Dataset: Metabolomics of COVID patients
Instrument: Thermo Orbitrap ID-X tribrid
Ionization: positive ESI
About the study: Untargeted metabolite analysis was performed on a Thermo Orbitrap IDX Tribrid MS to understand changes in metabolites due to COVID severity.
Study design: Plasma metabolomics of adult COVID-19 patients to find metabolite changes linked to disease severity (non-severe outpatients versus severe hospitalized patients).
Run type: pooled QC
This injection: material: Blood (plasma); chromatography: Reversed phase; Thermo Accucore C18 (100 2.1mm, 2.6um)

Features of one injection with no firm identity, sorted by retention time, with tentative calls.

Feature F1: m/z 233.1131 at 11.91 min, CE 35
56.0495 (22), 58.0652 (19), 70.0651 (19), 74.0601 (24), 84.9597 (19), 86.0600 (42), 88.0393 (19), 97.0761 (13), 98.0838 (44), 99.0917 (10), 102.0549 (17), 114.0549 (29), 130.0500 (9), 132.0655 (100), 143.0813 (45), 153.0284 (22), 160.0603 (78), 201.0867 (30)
Tentative composition C9H17N2O5+. Estimated probability 0.78.
Fragment ions: 56.0495: C3H6N+; 58.0652: C3H8N+; 70.0651: C4H8N+; 74.0601: C3H8NO+; 86.0600: C4H8NO+; 88.0393: C3H6NO2+; 97.0761: C5H9N2+; 99.0917: C5H11N2+; 102.0549: C4H8NO2+; 114.0549: C5H8NO2+; 130.0500: C5H8NO3+; 132.0655: C5H10NO3+; 143.0813: C6H11N2O2+ (loss of C3H6O3); 160.0603: C6H10NO4+ (loss of C3H7NO); 201.0867: C8H13N2O4+ (loss of CH4O)

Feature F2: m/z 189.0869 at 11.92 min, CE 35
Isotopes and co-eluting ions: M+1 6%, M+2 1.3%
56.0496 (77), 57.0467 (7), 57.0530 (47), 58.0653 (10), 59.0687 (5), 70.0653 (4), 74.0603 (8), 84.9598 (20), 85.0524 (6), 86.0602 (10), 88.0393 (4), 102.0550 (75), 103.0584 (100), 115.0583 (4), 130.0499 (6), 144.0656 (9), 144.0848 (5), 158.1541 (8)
Composition C7H13N2O4+; not identified further. Estimated probability 0.94.
Fragment ions: 56.0496: C3H6N+; 58.0653: C3H8N+; 70.0653: C4H8N+; 74.0603: C3H8NO+; 86.0602: C4H8NO+; 88.0393: C3H6NO2+; 102.0550: C4H8NO2+ (loss of C3H5NO2); 130.0499: C5H8NO3+ (loss of C2H5NO); 144.0656: C6H10NO3+ (loss of CH3NO)

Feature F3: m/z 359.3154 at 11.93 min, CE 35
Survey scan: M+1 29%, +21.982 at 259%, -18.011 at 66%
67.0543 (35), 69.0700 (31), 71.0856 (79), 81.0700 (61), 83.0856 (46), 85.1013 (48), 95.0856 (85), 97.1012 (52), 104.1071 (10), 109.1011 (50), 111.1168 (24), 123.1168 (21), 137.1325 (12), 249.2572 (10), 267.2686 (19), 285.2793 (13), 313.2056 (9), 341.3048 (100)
Likely the lipid MG 18:0 (C21H42O4, [M+H]+). Estimated probability 0.73.
Fragment ions: 67.0543: C5H7+; 69.0700: C5H9+; 71.0856: C5H11+; 81.0700: C6H9+; 83.0856: C6H11+; 85.1013: C6H13+; 95.0856: C7H11+; 97.1012: C7H13+; 109.1011: C8H13+; 111.1168: C8H15+; 123.1168: C9H15+; 137.1325: C10H17+; 249.2572: C18H33+; 267.2686: C18H35O+ (loss of C3H8O3); 285.2793: C18H37O2+ (loss of C3H6O2); 341.3048: C21H41O3+ (loss of H2O)

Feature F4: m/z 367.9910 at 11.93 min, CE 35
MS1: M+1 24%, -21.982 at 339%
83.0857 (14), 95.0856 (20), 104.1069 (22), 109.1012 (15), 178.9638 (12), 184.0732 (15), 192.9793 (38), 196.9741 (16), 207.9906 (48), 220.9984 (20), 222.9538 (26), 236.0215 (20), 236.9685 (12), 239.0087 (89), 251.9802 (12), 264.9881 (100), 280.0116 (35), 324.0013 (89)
Likely iron adduct ion: FeC9H14NO11+. Estimated probability 0.84.

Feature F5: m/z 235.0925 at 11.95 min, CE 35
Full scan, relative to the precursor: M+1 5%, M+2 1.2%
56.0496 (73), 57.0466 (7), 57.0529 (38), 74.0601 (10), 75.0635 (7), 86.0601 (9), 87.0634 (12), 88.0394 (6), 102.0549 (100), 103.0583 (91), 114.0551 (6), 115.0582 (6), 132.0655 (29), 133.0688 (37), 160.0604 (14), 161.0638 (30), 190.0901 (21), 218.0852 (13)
Tentatively Ethylenediaminetriacetic acid, O=C(O)CNCCN(CC(=O)O)CC(=O)O (C8H14N2O6, [M+H]+). Much of the strong signal is not assigned to this ion.

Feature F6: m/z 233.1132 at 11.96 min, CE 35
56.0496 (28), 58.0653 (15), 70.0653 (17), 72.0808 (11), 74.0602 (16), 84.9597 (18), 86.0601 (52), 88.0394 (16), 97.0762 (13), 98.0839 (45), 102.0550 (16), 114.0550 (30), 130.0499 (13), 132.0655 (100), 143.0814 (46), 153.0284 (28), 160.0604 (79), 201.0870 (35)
Tentative composition C9H17N2O5+. Estimated probability 0.78. The spectrum may be mixed.
Fragment ions: 56.0496: C3H6N+; 58.0653: C3H8N+; 70.0653: C4H8N+; 72.0808: C4H10N+; 74.0602: C3H8NO+; 86.0601: C4H8NO+; 88.0394: C3H6NO2+; 97.0762: C5H9N2+; 102.0550: C4H8NO2+; 114.0550: C5H8NO2+; 130.0499: C5H8NO3+; 132.0655: C5H10NO3+; 143.0814: C6H11N2O2+ (loss of C3H6O3); 160.0604: C6H10NO4+ (loss of C3H7NO); 201.0870: C8H13N2O4+ (loss of CH4O)

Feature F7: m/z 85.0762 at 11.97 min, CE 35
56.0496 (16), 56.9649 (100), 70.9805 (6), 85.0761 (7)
Composition C4H9N2+; not identified further. May be an in-source fragment. Much of the strong signal is not assigned to this ion. The spectrum may be mixed.

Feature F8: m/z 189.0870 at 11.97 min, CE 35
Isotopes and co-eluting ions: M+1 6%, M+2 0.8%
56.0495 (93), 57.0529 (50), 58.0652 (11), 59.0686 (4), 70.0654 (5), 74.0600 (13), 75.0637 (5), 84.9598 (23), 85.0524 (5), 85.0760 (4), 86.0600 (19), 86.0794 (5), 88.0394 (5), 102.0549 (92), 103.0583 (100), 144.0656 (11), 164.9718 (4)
Composition C7H13N2O4+; not identified further. Estimated probability 0.94.
Fragment ions: 56.0495: C3H6N+; 58.0652: C3H8N+; 70.0654: C4H8N+; 74.0600: C3H8NO+; 86.0600: C4H8NO+; 88.0394: C3H6NO2+; 102.0549: C4H8NO2+ (loss of C3H5NO2); 144.0656: C6H10NO3+ (loss of CH3NO)

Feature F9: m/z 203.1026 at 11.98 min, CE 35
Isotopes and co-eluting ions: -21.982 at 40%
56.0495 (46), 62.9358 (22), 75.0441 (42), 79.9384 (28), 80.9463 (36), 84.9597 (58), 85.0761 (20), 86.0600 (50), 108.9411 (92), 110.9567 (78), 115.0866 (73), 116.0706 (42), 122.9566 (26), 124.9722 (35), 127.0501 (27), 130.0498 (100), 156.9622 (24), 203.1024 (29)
Fragments with one fitting formula: 130.0498 C5H8NO3+, 127.0501 C5H7N2O2+, 116.0706 C5H10NO2+, 115.0866 C5H11N2O+, 86.0600 C4H8NO+, 85.0761 C4H9N2+, 75.0441 C3H7O2+, 56.0495 C3H6N+.

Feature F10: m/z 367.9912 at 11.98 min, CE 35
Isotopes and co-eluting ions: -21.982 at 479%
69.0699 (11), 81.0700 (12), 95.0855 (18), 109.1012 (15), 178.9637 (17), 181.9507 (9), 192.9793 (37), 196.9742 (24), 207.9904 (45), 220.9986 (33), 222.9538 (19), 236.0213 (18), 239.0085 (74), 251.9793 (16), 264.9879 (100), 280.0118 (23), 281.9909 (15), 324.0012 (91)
Mass differences fit CO2 to 324.0012, C3H2O3 to 281.9909. Fragments with one fitting formula: 109.1012 C8H13+, 95.0855 C7H11+, 81.0700 C6H9+, 69.0699 C5H9+.

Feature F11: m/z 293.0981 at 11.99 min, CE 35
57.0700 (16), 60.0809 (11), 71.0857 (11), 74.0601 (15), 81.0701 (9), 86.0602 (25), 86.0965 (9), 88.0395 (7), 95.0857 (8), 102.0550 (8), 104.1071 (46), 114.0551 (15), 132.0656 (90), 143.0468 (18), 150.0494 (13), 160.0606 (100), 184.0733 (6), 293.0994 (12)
C10H17N2O8+; most likely C10H16N2O8 as [M+H]+. No structure assigned. Likely class: Carboxylic acids and derivatives. Estimated probability 1.00. The spectrum may be mixed.
Chance of each structure for C10H16N2O8 [M+H]+: EDTA, O=C(O)CN(CCN(CC(=O)O)CC(=O)O)CC(=O)O 0.30; O=CC(O)N(CCN(CC(=O)O)CC(=O)O)CC(=O)O 0.04; CC(=O)ON(CCN(CC(=O)O)CC(=O)O)CC(=O)O 0.04; O=COCN(CCN(COC=O)CC(=O)O)CC(=O)O 0.04; something else 0.58
Fragment ions: 57.0700: C4H9+; 60.0809: C3H10N+; 71.0857: C5H11+; 74.0601: C3H8NO+; 81.0701: C6H9+; 86.0602: C4H8NO+; 86.0965: C5H12N+; 88.0395: C3H6NO2+; 95.0857: C7H11+; 102.0550: C4H8NO2+; 104.1071: C5H14NO+; 114.0551: C5H8NO2+; 132.0656: C5H10NO3+; 160.0606: C6H10NO4+; 293.0994: precursor

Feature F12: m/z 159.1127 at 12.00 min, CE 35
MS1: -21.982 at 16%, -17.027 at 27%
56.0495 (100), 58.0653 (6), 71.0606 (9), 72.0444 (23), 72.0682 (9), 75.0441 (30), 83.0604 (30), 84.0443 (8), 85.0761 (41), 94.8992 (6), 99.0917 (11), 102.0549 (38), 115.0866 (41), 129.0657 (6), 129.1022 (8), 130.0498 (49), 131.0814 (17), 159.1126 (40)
Tentative composition C7H15N2O2+. Estimated probability 0.76.
Fragment ions: 56.0495: C3H6N+; 58.0653: C3H8N+; 71.0606: C3H7N2+ (loss of C4H8O2); 72.0444: C3H6NO+ (loss of C4H9NO); 75.0441: C3H7O2+ (loss of C4H8N2); 83.0604: C4H7N2+ (loss of C3H8O2); 84.0443: C4H6NO+ (loss of C3H9NO); 85.0761: C4H9N2+ (loss of C3H6O2); 99.0917: C5H11N2+ (loss of C2H4O2); 102.0549: C4H8NO2+ (loss of C3H7N); 115.0866: C5H11N2O+ (loss of C2H4O); 129.0657: C5H9N2O2+ (loss of C2H6); 129.1022: C6H13N2O+ (loss of CH2O); 131.0814: C5H11N2O2+ (loss of C2H4); 159.1126: precursor

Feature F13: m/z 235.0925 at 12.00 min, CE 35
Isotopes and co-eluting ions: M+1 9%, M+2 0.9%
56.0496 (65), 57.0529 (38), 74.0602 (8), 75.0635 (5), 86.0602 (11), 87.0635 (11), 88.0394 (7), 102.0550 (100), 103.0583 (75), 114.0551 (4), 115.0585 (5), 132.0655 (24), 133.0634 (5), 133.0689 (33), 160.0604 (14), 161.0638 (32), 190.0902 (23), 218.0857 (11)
Tentatively Ethylenediaminetriacetic acid, O=C(O)CNCCN(CC(=O)O)CC(=O)O (C8H14N2O6, [M+H]+). Much of the strong signal is not assigned to this ion.

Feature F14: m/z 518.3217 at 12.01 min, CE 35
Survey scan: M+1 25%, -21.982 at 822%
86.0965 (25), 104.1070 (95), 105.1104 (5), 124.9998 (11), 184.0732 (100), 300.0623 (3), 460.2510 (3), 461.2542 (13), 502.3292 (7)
C26H49NO7P+; most likely C26H48NO7P as [M+H]+. No structure assigned. Likely class: Glycerophospholipids. Estimated probability 0.88.
Fragment ions: 86.0965: C5H12N+; 104.1070: C5H14NO+; 124.9998: C2H6O4P+; 184.0732: C5H15NO4P+; 461.2542: C22H40NO7P+•

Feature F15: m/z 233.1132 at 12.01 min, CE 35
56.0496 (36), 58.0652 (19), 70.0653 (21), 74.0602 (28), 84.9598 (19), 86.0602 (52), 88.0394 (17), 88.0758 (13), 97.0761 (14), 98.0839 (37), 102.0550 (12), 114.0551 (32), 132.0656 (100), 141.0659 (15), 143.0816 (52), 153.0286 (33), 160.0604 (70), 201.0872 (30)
Tentative composition C9H17N2O5+. Estimated probability 0.78. The spectrum may be mixed.
Fragment ions: 56.0496: C3H6N+; 58.0652: C3H8N+; 70.0653: C4H8N+; 74.0602: C3H8NO+; 86.0602: C4H8NO+; 88.0394: C3H6NO2+; 88.0758: C4H10NO+; 97.0761: C5H9N2+; 102.0550: C4H8NO2+; 114.0551: C5H8NO2+; 132.0656: C5H10NO3+; 141.0659: C6H9N2O2+ (loss of C3H8O3); 143.0816: C6H11N2O2+ (loss of C3H6O3); 153.0286: C6H5N2O3+ (loss of C3H12O2); 160.0604: C6H10NO4+ (loss of C3H7NO); 201.0872: C8H13N2O4+ (loss of CH4O)

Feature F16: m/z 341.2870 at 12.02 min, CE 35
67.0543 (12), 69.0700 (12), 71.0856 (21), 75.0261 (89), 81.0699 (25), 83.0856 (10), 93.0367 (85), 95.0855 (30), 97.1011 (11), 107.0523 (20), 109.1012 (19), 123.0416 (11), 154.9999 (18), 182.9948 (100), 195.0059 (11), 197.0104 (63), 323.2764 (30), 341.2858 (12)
Fragments with one fitting formula: 109.1012 C8H13+, 97.1011 C7H13+, 95.0855 C7H11+, 83.0856 C6H11+, 81.0699 C6H9+, 71.0856 C5H11+, 69.0700 C5H9+, 67.0543 C5H7+. The spectrum may be mixed.

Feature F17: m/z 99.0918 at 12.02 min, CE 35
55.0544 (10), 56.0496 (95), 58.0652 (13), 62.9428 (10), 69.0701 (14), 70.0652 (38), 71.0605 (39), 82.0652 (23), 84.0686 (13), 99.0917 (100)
C5H11N2+; most likely C5H10N2 as [M+H]+. No structure assigned. Estimated probability 0.74. The spectrum may be mixed.
Fragment ions: 55.0544: C4H7+ (loss of CH4N2); 56.0496: C3H6N+ (loss of C2H5N); 58.0652: C3H8N+ (loss of C2H3N); 70.0652: C4H8N+ (loss of CH3N); 71.0605: C3H7N2+ (loss of C2H4); 82.0652: C5H8N+ (loss of NH3); 99.0917: precursor

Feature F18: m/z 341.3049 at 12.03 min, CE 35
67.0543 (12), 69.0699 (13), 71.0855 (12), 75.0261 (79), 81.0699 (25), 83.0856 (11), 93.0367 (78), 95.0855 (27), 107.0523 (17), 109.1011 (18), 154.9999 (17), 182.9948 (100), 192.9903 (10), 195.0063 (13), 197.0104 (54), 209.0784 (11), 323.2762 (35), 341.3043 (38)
Tentative composition C21H41O3+. This ion alone may not settle the call. Much of the strong signal is not assigned to this ion. The spectrum may be mixed.

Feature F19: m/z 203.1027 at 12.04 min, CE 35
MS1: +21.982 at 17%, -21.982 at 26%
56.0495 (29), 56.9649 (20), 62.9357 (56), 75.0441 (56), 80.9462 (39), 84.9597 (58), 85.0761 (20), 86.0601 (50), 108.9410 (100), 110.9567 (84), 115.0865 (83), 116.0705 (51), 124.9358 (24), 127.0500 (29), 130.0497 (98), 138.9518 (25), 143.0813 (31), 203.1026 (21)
Mass differences fit C2H4O2 to 143.0813. Fragments with one fitting formula: 143.0813 C6H11N2O2+, 130.0497 C5H8NO3+, 127.0500 C5H7N2O2+, 116.0705 C5H10NO2+, 115.0865 C5H11N2O+, 86.0601 C4H8NO+, 85.0761 C4H9N2+, 75.0441 C3H7O2+, 56.0495 C3H6N+.

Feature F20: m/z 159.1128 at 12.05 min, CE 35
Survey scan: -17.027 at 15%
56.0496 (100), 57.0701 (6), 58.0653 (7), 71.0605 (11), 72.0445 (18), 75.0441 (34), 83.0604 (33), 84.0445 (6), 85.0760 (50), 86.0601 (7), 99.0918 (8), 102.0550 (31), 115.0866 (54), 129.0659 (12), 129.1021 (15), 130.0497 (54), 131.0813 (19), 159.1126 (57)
Tentative composition C7H15N2O2+. Estimated probability 0.76.
Fragment ions: 56.0496: C3H6N+; 57.0701: C4H9+; 58.0653: C3H8N+; 71.0605: C3H7N2+ (loss of C4H8O2); 72.0445: C3H6NO+ (loss of C4H9NO); 75.0441: C3H7O2+ (loss of C4H8N2); 83.0604: C4H7N2+ (loss of C3H8O2); 84.0445: C4H6NO+ (loss of C3H9NO); 85.0760: C4H9N2+ (loss of C3H6O2); 86.0601: C4H8NO+ (loss of C3H7NO); 99.0918: C5H11N2+ (loss of C2H4O2); 102.0550: C4H8NO2+ (loss of C3H7N); 115.0866: C5H11N2O+ (loss of C2H4O); 129.0659: C5H9N2O2+ (loss of C2H6); 129.1021: C6H13N2O+ (loss of CH2O); 131.0813: C5H11N2O2+ (loss of C2H4); 159.1126: precursor

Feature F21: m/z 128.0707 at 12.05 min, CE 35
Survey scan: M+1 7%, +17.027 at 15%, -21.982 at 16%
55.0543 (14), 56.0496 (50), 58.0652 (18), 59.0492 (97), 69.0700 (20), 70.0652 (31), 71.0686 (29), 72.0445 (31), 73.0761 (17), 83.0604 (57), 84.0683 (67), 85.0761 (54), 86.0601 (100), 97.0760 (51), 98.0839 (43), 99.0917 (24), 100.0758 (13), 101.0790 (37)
C6H10NO2+; most likely C6H9NO2 as [M+H]+. No structure assigned. Estimated probability 0.81.
Fragment ions: 55.0543: C4H7+ (loss of C2H3NO2); 56.0496: C3H6N+ (loss of C3H4O2); 58.0652: C3H8N+ (loss of C3H2O2); 59.0492: C3H7O+ (loss of C3H3NO); 69.0700: C5H9+ (loss of CHNO2); 70.0652: C4H8N+ (loss of C2H2O2); 72.0445: C3H6NO+ (loss of C3H4O); 86.0601: C4H8NO+ (loss of C2H2O); 100.0758: C5H10NO+ (loss of CO)

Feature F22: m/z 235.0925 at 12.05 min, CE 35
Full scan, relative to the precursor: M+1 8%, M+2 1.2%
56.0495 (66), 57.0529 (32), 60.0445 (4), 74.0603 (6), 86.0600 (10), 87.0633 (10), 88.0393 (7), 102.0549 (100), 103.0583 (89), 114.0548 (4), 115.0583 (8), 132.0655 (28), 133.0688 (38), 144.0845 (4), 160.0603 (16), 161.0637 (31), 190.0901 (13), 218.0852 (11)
Tentatively Ethylenediaminetriacetic acid, O=C(O)CNCCN(CC(=O)O)CC(=O)O (C8H14N2O6, [M+H]+). Much of the strong signal is not assigned to this ion.

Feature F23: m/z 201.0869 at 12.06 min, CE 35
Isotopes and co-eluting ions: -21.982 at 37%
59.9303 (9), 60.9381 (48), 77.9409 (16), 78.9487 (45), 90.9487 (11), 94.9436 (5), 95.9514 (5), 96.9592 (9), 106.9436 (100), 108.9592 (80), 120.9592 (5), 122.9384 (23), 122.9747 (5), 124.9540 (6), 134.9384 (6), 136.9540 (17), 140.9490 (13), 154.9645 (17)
Reads as inorganic or metal-containing ion. Estimated probability 0.80.

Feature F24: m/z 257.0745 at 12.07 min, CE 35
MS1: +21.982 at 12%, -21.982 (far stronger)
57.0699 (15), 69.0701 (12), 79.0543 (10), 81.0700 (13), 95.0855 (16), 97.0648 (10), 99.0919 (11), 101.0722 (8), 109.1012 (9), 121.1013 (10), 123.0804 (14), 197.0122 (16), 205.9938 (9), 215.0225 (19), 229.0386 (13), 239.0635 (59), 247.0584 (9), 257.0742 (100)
Tentatively Ethylenediaminetriacetic acid, O=C(O)CNCCN(CC(=O)O)CC(=O)O (C8H14N2O6, [M+Na]+). This ion alone may not settle the call. Estimated probability 0.66.
Fragment ions: 57.0699: C4H9+; 69.0701: C5H9+; 79.0543: C6H7+; 81.0700: C6H9+; 95.0855: C7H11+; 97.0648: C6H9O+; 99.0919: C5H11N2+; 123.0804: C8H11O+; 239.0635: C8H12N2NaO5+ (loss of H2O); 257.0742: precursor

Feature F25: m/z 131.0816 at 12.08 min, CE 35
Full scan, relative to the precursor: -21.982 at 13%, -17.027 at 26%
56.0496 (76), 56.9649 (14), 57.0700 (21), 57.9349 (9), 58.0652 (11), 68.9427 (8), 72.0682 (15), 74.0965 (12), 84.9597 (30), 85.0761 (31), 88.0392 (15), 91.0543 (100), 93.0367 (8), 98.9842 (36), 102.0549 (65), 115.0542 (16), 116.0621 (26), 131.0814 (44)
C5H11N2O2+; most likely C5H10N2O2 as [M+H]+. No structure assigned.
